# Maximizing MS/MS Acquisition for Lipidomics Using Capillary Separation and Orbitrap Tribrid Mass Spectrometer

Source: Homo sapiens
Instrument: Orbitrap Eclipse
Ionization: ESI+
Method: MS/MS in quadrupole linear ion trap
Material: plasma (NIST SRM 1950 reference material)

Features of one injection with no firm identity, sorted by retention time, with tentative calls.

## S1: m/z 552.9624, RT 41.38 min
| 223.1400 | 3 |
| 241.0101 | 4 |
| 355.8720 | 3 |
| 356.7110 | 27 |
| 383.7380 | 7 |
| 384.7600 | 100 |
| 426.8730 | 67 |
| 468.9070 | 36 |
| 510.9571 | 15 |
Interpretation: Likely inorganic or metal-containing ion. (p = 0.65)

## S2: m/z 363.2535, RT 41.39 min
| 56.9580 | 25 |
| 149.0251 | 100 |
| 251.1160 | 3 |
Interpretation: Tentative composition C22H35O4+. Some main peaks are unassigned, so the spectrum may be mixed.

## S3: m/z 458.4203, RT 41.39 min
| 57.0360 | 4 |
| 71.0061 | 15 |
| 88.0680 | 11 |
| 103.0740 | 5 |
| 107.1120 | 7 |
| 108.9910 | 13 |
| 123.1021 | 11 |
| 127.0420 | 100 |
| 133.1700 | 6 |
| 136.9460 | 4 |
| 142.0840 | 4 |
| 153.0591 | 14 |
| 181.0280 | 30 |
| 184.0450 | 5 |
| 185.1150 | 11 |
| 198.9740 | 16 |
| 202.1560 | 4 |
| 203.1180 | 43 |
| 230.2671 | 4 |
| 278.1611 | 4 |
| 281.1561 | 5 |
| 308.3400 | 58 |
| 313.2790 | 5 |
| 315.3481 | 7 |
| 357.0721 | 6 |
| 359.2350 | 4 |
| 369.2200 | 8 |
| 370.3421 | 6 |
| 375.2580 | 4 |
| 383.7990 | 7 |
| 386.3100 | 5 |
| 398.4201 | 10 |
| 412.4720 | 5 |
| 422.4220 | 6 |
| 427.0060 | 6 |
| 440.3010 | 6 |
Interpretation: Tentative composition C27H56NO4+. Some main peaks are unassigned, so the spectrum may be mixed.

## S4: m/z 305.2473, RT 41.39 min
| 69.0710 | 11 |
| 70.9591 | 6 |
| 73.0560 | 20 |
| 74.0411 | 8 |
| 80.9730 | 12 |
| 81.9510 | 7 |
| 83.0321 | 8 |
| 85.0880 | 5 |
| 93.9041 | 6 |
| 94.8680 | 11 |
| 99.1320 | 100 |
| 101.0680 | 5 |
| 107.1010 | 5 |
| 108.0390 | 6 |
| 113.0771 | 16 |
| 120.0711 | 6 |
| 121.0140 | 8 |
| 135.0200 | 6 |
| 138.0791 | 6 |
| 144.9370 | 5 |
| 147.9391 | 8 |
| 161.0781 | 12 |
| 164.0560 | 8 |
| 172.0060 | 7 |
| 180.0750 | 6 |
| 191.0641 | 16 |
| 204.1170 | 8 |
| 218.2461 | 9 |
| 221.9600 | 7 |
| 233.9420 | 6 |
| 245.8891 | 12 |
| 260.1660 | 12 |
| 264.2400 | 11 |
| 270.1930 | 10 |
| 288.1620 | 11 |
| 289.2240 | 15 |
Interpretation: Tentative composition C20H33O2+. Some main peaks are unassigned, so the spectrum may be mixed.

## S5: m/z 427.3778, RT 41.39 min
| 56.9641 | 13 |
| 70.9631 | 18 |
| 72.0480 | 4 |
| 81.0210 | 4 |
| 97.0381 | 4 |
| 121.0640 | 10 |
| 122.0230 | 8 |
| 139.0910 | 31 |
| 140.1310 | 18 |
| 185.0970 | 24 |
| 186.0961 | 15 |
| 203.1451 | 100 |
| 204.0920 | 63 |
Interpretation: The ion is C26H51O4+. This scan alone may not settle the call.

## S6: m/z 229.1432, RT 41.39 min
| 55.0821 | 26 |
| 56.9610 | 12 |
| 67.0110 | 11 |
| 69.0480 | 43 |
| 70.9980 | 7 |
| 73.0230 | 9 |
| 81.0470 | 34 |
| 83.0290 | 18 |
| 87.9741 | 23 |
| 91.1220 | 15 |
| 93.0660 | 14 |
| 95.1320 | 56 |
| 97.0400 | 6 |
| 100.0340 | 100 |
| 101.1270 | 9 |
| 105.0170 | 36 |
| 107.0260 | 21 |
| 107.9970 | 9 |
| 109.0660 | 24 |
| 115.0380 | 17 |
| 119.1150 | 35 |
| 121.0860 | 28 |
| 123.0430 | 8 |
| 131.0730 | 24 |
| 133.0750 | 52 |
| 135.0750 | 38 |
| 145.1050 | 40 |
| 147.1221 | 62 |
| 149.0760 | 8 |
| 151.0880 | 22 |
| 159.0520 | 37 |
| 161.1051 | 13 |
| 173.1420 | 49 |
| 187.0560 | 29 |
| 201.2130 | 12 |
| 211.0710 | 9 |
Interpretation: Tentative composition C12H21O4+. Another ion of the same compound would help confirm this. Some main peaks are unassigned, so the spectrum may be mixed.

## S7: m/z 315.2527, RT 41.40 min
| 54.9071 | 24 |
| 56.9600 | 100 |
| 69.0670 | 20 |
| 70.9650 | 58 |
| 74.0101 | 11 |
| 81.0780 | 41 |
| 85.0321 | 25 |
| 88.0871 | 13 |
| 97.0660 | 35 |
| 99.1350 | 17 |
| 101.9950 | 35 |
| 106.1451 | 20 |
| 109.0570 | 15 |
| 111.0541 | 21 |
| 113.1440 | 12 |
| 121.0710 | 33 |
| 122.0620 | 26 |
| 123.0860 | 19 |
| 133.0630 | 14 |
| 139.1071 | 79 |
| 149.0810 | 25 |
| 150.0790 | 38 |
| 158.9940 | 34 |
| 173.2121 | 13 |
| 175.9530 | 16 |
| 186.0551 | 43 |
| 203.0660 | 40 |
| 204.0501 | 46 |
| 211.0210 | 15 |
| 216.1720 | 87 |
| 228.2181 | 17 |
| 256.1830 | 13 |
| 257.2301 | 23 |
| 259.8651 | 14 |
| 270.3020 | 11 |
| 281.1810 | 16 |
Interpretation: Tentative composition C18H35O4+. Some main peaks are unassigned, so the spectrum may be mixed.

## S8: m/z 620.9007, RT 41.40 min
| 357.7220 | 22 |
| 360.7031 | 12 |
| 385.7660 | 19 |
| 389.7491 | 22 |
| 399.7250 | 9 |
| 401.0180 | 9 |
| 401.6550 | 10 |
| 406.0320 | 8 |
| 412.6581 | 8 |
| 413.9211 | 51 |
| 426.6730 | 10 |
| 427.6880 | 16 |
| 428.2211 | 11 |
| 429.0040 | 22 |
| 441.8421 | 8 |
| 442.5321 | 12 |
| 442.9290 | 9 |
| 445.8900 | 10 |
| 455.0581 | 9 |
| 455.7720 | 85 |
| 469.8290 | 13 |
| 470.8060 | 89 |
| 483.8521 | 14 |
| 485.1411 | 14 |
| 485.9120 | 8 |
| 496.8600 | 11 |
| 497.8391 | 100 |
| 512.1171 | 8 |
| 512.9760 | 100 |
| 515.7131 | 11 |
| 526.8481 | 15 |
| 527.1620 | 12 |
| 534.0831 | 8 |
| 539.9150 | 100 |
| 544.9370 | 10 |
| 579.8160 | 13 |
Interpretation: Likely inorganic or metal-containing ion. (p = 0.65)
